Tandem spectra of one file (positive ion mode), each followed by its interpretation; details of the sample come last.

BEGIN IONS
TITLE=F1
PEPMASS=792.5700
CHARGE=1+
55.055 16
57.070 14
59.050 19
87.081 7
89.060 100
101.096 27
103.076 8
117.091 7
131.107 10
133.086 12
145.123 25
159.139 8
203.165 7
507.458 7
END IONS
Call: Best ion formula, uncertain: C38H82NO15+. Confidence 0.76. It comes off at 4.7 min.
Peak formulas, by exact mass: 55.055 C4H7+ | 57.070 C4H9+ | 59.050 C3H7O+ | 87.081 C5H11O+ | 89.060 C4H9O2+ | 101.096 C6H13O+ | 103.076 C5H11O2+ | 117.091 C6H13O2+ | 131.107 C7H15O2+ | 133.086 C6H13O3+ | 145.123 C8H17O2+ | 159.139 C9H19O2+ | 203.165 C11H23O3+

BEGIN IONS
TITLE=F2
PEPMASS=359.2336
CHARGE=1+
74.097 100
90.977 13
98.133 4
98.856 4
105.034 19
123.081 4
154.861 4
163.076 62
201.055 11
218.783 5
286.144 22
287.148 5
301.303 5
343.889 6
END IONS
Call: C21H31N2O3+; most likely C21H30N2O3 as [M+H]+. No structure assigned. A better scan would help confirm this. Confidence 0.74. It comes off at 4.7 min.
Peak formulas, by exact mass: 74.097 C4H12N+ | 105.034 C7H5O+ | 123.081 C8H11O+ | 163.076 C10H11O2+ (C11H20N2O lost) | 201.055 C12H9O3+ (C9H22N2 lost) | 286.144 C17H20NO3+ (C4H11N lost)

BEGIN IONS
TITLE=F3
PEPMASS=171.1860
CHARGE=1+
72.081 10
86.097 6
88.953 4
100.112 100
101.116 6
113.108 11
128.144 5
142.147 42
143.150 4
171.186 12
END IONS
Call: C10H23N2+; most likely C10H22N2 as [M+H]+. No structure assigned. Confidence 0.88. It comes off at 4.8 min.
Peak formulas, by exact mass: 72.081 C4H10N+ (C6H13N lost) | 86.097 C5H12N+ (C5H11N lost) | 100.112 C6H14N+ (C4H9N lost) | 113.108 C6H13N2+ (C4H10 lost) | 128.144 C8H18N+ (C2H5N lost) | 171.186 C10H23N2+ precursor
Structure candidates for C10H22N2 [M+H]+, most likely first: 0.17 N,N,N',N'-tetraethylethene-1,2-diamine, CCN(C=CN(CC)CC)CC | 0.83 other

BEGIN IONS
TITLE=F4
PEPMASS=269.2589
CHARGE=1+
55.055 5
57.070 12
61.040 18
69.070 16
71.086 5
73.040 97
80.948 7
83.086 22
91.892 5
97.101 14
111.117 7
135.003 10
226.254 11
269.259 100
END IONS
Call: C16H33N2O+; most likely C16H32N2O as [M+H]+. No structure assigned. Confidence 0.80. It comes off at 4.8 min.
Peak formulas, by exact mass: 55.055 C4H7+ | 57.070 C4H9+ | 69.070 C5H9+ | 71.086 C5H11+ (C11H22N2O lost) | 73.040 C2H5N2O+ (C14H28 lost) | 83.086 C6H11+ (C10H22N2O lost) | 97.101 C7H13+ (C9H20N2O lost) | 111.117 C8H15+ (C8H18N2O lost) | 226.254 C15H32N+ (HNCO lost) | 269.259 C16H33N2O+ precursor

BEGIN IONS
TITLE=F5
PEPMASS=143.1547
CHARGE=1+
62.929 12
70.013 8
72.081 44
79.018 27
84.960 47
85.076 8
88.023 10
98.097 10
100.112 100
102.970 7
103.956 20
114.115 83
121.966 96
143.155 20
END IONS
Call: C8H19N2+; most likely C8H18N2 as [M+H]+. No structure assigned. Confidence 0.81. It comes off at 4.8 min.
Peak formulas, by exact mass: 72.081 C4H10N+ (C4H9N lost) | 85.076 C4H9N2+ (C4H10 lost) | 98.097 C6H12N+ (C2H7N lost) | 100.112 C6H14N+ (C2H5N lost) | 143.155 C8H19N2+ precursor

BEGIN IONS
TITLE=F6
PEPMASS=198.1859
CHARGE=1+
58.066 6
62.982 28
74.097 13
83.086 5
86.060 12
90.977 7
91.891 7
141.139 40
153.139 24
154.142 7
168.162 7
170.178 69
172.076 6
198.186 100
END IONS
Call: Low-mass fragments fit 153.139 C9H17N2+, 141.139 C8H17N2+, 86.060 C4H8NO+, 83.086 C6H11+, 74.097 C4H12N+, 58.066 C3H8N+. No confident formula. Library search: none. It comes off at 4.8 min.

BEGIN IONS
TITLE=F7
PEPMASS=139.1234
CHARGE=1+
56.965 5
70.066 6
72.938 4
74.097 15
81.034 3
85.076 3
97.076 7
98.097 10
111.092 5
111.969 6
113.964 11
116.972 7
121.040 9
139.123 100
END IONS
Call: Best ion formula, uncertain: C8H15N2+. May be an in-source fragment. Confidence 0.86. It comes off at 4.8 min.
Peak formulas, by exact mass: 70.066 C4H8N+ (C4H7N lost) | 74.097 C4H12N+ (C4H3N lost) | 85.076 C4H9N2+ (C4H6 lost) | 97.076 C5H9N2+ (C3H6 lost) | 98.097 C6H12N+ (C2H3N lost) | 111.092 C6H11N2+ (C2H4 lost) | 139.123 C8H15N2+ precursor

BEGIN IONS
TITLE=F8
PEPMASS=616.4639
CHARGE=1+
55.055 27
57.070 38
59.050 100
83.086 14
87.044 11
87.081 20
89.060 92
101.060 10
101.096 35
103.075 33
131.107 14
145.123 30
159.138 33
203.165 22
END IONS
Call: [M+NH4]+ of C30H62O11; a weak lead is CCCCCCCCCCOCCOCCOCCOCCOCCOCCOCCOCCOCCOCCO or something close to it. Class: Organooxygen compounds. Confidence 0.51. It comes off at 4.8 min.
Peak formulas, by exact mass: 55.055 C4H7+ | 57.070 C4H9+ | 59.050 C3H7O+ | 83.086 C6H11+ | 87.044 C4H7O2+ | 87.081 C5H11O+ | 89.060 C4H9O2+ | 101.060 C5H9O2+ | 101.096 C6H13O+ | 103.075 C5H11O2+ | 131.107 C7H15O2+ | 145.123 C8H17O2+ | 159.138 C9H19O2+ | 203.165 C11H23O3+

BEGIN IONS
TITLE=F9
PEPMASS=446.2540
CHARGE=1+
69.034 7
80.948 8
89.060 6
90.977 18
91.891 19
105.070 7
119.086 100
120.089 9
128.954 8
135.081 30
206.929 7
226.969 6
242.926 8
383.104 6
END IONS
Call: Best ion formula, uncertain: C25H36NO6+. A better scan would help confirm this. Confidence 0.69. It comes off at 4.8 min.
Peak formulas, by exact mass: 69.034 C4H5O+ | 105.070 C8H9+ | 119.086 C9H11+ | 135.081 C9H11O+

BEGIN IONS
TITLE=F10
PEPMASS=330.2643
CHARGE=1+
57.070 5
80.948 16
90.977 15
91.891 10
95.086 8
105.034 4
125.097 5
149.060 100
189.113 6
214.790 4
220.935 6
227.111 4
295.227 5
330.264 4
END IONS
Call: Best ion formula, uncertain: C18H36NO4+. Confidence 0.68. It comes off at 4.9 min.
Peak formulas, by exact mass: 57.070 C4H9+ | 95.086 C7H11+ | 105.034 C7H5O+ | 125.097 C8H13O+ | 149.060 C9H9O2+ (C9H27NO2 lost) | 189.113 C9H17O4+ (C9H19N lost) | 295.227 C18H31O3+ (H2O + NH3 lost) | 330.264 C18H36NO4+ precursor

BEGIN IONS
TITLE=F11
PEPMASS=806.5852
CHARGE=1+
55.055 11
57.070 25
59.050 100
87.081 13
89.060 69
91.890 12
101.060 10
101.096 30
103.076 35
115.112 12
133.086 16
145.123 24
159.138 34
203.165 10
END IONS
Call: C39H84NO15+; most likely C39H80O15 as [M+NH4]+. No structure assigned. Class: Organooxygen compounds. Confidence 0.78. It comes off at 5.0 min.
Peak formulas, by exact mass: 55.055 C4H7+ | 57.070 C4H9+ | 59.050 C3H7O+ | 87.081 C5H11O+ | 89.060 C4H9O2+ | 101.060 C5H9O2+ | 101.096 C6H13O+ | 103.076 C5H11O2+ | 115.112 C7H15O+ | 133.086 C6H13O3+ | 145.123 C8H17O2+ | 159.138 C9H19O2+ | 203.165 C11H23O3+

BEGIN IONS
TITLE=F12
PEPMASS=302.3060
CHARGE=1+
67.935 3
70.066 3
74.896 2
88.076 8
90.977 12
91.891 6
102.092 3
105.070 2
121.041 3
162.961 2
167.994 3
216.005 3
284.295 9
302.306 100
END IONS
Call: Ion formula C18H40NO2+; adduct and structure open. It comes off at 5.0 min.

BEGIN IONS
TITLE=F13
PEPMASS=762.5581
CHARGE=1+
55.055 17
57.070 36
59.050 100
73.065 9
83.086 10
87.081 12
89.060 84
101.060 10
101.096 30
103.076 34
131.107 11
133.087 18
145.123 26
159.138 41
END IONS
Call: Best ion formula, uncertain: C37H80NO14+. Class: Organooxygen compounds. Confidence 0.84. It comes off at 5.0 min.
Peak formulas, by exact mass: 55.055 C4H7+ | 57.070 C4H9+ | 59.050 C3H7O+ | 73.065 C4H9O+ | 83.086 C6H11+ | 87.081 C5H11O+ | 89.060 C4H9O2+ | 101.060 C5H9O2+ | 101.096 C6H13O+ | 103.076 C5H11O2+ | 131.107 C7H15O2+ | 133.087 C6H13O3+ | 145.123 C8H17O2+ | 159.138 C9H19O2+

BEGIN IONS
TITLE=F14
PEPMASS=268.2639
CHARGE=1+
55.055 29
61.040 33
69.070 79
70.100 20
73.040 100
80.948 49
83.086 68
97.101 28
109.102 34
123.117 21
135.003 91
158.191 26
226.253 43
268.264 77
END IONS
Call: Best ion formula, uncertain: C17H34NO+. May be an in-source fragment. It comes off at 5.0 min.

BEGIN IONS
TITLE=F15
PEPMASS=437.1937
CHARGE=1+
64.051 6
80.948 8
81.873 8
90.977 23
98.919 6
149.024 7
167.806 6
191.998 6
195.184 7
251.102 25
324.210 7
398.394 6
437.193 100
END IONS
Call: Best ion formula, uncertain: C24H30NaO6+. A better scan would help confirm this. It comes off at 5.0 min.

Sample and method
Species: Homo sapiens
Mass spectrometer: Q Exactive
Material: serum
Data set: U19 T1000 Serum Untargeted Metabolomics
